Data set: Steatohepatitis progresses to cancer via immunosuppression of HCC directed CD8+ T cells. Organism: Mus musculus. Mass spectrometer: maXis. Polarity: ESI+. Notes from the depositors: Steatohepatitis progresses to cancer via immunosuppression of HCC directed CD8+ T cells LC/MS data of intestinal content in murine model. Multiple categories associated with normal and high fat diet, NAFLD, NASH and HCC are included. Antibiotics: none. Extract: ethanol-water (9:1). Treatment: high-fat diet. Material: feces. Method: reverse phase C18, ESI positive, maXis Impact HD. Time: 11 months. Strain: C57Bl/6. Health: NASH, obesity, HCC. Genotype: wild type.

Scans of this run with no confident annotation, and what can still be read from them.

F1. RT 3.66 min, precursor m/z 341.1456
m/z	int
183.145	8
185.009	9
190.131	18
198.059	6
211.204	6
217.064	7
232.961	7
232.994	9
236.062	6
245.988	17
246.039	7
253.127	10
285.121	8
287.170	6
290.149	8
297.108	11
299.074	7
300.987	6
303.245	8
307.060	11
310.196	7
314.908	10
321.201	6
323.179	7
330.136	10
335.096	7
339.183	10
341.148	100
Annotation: Tentative composition C17H22N2NaO4+. This ion alone may not settle the call.

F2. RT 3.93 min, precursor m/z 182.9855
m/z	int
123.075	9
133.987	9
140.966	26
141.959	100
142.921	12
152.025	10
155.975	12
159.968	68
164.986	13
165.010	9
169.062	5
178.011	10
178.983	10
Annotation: Reads as inorganic or metal-containing ion.

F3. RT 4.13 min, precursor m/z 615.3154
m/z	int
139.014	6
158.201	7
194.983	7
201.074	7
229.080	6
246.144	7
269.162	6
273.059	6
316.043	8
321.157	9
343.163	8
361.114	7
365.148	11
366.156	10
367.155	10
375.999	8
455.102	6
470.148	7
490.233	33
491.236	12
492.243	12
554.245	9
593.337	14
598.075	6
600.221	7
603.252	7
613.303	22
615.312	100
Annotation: Ion C33H44N4NaO6+, likely [M+Na]+ of C33H44N4O6; structure open. This ion alone may not settle the call.
Annotated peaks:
139.014 C5H3N2O3+
201.074 C8H10N4NaO+
229.080 C7H14N2NaO5+
246.144 C10H20N3O4+
273.059 C10H10N4NaO4+
316.043 C13H8N4O6+•
321.157 C18H22N2NaO2+
366.156 C22H21N3NaO+
367.155 C22H23O5+
615.312 C33H44N4NaO6+ precursor

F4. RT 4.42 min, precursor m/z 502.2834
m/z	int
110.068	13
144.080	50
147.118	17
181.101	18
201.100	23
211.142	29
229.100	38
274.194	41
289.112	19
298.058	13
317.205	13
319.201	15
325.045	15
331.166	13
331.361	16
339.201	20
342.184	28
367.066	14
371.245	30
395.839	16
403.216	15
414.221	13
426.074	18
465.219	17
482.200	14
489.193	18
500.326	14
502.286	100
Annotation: Tentative composition C26H40N5O3S+. This scan alone may not settle the call.
Annotated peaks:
201.100 C10H11N5+•
211.142 C9H17N5O+•
274.194 C13H28N3OS+
289.112 C14H17N4OS+
317.205 C19H29N2S+ (C7H11N3O3 lost)
319.201 C18H27N2O3+ (C8H13N3S lost)
331.166 C13H25N5O3S+•
339.201 C22H29NS+•
403.216 C21H31N4O2S+ (C5H9NO lost)
414.221 C23H32N3O2S+ (C3H8N2O lost)
502.286 C26H40N5O3S+ precursor

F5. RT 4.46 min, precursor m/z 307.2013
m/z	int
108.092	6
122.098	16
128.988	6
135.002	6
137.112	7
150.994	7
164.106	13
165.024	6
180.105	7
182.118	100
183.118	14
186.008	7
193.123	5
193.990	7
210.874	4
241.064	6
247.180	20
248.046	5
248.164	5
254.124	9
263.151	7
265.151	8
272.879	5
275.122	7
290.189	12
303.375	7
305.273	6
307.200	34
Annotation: Ion C17H27N2O3+, likely [M+H]+ of C17H26N2O3; structure open.
Annotated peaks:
164.106 C10H14NO+ (C7H13NO2 lost)
182.118 C10H16NO2+ (C7H11NO lost)
193.123 C12H17O2+ (C5H10N2O lost)
247.180 C15H23N2O+ (C2H4O2 lost)
248.164 C15H22NO2+ (C2H5NO lost)
307.200 C17H27N2O3+ precursor

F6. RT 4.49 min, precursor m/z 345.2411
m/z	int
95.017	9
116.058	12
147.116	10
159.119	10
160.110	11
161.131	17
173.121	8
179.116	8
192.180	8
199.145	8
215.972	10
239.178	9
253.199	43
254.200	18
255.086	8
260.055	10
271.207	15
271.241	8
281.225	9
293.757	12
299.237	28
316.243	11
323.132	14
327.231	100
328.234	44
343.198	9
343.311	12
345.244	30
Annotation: Composition C22H33O3+; not identified further.

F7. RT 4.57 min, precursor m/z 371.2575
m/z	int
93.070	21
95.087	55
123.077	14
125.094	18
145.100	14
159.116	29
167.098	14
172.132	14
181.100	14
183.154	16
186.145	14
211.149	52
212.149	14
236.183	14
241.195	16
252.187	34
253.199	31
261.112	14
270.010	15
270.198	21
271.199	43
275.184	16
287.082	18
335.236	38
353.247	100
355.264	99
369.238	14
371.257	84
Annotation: Composition C24H35O3+; not identified further.

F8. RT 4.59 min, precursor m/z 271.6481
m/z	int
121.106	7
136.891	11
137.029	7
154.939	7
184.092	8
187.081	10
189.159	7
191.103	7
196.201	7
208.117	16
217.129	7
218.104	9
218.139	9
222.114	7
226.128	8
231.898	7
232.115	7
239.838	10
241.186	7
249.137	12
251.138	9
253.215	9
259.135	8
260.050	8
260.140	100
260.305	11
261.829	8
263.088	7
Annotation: No confident match or formula.

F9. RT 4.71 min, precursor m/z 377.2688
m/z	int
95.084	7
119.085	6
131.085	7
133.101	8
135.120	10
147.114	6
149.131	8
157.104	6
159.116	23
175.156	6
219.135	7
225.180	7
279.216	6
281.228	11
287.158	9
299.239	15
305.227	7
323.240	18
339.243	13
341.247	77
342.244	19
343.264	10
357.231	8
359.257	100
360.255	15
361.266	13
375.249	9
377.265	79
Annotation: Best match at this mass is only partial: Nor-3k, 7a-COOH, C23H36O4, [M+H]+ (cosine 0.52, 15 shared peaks). Formula candidates: C23H37O4+, score 0.94. Assuming C23H37O4+: peaks explained: 359.257 C23H35O3+, 341.247 C23H33O2+, 305.227 C23H29+, 281.228 C21H29+, 159.116 C12H15+, 133.101 C10H13+, 131.085 C10H11+, 119.085 C9H11+. Neutral losses: H2O to 359.257, 2 H2O to 341.247.

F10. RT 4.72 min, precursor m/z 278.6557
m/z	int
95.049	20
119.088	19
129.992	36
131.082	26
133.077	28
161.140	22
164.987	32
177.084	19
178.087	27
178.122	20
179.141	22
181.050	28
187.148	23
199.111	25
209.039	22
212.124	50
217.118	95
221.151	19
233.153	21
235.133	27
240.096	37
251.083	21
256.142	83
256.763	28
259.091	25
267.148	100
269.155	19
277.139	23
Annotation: No annotation.

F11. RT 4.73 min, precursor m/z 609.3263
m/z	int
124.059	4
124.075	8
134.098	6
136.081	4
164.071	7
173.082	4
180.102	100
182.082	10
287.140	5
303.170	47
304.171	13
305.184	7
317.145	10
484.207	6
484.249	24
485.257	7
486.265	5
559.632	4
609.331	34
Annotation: Ion C33H45N4O7+, likely [M+H]+ of C33H44N4O7; structure open.
Chance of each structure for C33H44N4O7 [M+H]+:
CCC1=C(C)C(Cc2[nH]c(Cc3[nH]c(CC4NC(=O)C(C)=C4CCO)c(C)c3CCC(=O)O)c(CCC(=O)O)c2C)NC1=O, p=0.30
CC=C1C(=O)NC(Cc2[nH]c(Cc3[nH]c(=CC4NC(=O)C(C)C4CC)c(=CO)c3CCC(=O)O)c(CCC(=O)O)c2C)C1C, p=0.04
CCC1C(=O)NC(Cc2[nH]c(Cc3[nH]c(C=C4NC(=O)C(C)C4CC)c(C)c3CCC(=O)O)c(CCC(=O)O)c2C)C1=CO, p=0.04
other, p=0.62
Annotated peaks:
124.075 C7H10NO+
164.071 C9H10NO2+
173.082 C9H9N4+
180.102 C10H14NO2+
182.082 C9H12NO3+
287.140 C16H19N2O3+
303.170 C17H23N2O3+
305.184 C17H25N2O3+
317.145 C12H21N4O6+
484.207 C25H30N3O7+ (C8H15N lost)
484.249 C31H34NO4+ (C2H11N3O3 lost)
486.265 C31H36NO4+ (C2H9N3O3 lost)
609.331 C33H45N4O7+ precursor

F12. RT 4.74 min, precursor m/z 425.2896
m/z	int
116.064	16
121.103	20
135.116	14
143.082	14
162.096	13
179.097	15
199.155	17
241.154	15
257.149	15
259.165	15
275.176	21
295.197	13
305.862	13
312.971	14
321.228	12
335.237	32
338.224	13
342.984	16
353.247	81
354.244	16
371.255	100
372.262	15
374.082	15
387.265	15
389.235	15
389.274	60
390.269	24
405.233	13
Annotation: Composition C24H41O6+; not identified further. Some main peaks are unassigned, so the spectrum may be mixed.

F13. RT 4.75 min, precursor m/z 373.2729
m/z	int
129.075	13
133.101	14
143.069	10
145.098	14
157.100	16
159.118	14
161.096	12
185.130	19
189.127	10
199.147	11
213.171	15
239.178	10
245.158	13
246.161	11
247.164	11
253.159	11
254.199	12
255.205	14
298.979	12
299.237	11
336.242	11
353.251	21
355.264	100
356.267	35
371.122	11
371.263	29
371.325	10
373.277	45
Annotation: Composition C24H37O3+; not identified further.

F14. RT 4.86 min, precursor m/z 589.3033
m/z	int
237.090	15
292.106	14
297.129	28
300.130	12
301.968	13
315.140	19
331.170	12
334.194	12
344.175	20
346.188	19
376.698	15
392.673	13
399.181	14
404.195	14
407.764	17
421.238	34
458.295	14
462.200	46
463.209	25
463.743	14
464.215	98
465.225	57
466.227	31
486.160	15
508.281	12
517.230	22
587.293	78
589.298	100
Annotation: Composition C33H41N4O6+; not identified further. This scan alone may not settle the call.

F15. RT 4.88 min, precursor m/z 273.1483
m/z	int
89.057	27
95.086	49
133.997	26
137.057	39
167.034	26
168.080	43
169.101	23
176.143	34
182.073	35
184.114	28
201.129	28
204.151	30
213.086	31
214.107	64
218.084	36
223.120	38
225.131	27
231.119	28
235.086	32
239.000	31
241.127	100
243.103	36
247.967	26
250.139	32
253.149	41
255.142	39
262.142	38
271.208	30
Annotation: By mass alone: 169.101 C13H13+, 95.086 C7H11+.

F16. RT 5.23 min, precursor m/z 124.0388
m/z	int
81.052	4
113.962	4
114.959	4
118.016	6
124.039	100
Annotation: Composition C6H6NO2+; not identified further. This scan alone may not settle the call.

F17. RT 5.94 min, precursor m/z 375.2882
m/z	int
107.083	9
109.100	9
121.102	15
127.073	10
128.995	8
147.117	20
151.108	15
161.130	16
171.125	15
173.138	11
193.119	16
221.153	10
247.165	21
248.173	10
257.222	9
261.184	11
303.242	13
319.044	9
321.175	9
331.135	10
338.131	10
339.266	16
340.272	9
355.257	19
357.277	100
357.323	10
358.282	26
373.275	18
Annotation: Composition C24H39O3+; not identified further.

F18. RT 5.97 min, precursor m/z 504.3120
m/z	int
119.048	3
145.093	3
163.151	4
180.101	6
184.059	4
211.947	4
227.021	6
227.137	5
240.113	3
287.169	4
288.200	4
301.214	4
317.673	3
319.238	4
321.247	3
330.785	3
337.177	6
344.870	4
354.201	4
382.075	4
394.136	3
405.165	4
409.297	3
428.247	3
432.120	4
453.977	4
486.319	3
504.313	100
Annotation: Composition C27H47NNaO4S+; not identified further. This ion alone may not settle the call.

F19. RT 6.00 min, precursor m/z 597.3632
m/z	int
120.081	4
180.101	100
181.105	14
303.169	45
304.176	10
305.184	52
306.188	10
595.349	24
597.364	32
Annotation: Tentatively Stercobilinogen, CCC1C(=O)NC(Cc2[nH]c(Cc3[nH]c(CC4NC(=O)C(C)C4CC)c(C)c3CCC(=O)O)c(CCC(=O)O)c2C)C1C (C33H48N4O6, [M+H]+).
Chance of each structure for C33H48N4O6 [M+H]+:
Stercobilinogen, CCC1C(=O)NC(Cc2[nH]c(Cc3[nH]c(CC4NC(=O)C(C)C4CC)c(C)c3CCC(=O)O)c(CCC(=O)O)c2C)C1C, p=0.55
other, p=0.45
Annotated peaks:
120.081 C8H10N+
180.101 C10H14NO2+
303.169 C17H23N2O3+
304.176 C14H26NO6+
305.184 C17H25N2O3+
597.364 C33H49N4O6+ precursor
